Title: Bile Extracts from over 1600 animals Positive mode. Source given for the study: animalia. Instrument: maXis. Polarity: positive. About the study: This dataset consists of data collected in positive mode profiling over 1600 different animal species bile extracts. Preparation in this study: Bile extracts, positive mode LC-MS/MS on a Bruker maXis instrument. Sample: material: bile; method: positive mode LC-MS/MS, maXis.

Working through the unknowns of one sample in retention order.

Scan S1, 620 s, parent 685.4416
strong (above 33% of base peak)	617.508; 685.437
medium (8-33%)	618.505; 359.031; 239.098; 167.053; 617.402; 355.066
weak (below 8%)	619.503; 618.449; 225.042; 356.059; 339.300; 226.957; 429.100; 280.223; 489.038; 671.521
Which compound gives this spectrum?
Likely siloxane background ion. A better scan would help confirm this.

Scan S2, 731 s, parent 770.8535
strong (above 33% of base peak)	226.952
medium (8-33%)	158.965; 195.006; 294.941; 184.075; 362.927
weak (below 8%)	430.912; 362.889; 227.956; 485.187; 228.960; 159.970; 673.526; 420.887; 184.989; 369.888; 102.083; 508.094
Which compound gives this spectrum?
Likely salt cluster ion: C11H7O18F6Na10+.

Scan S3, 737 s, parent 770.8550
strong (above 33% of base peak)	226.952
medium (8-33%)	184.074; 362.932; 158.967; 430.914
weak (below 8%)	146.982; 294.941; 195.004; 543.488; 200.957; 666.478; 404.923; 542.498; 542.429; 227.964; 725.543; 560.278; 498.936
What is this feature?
Likely salt cluster ion: C11H7O18F6Na10+. A better scan would help confirm this.
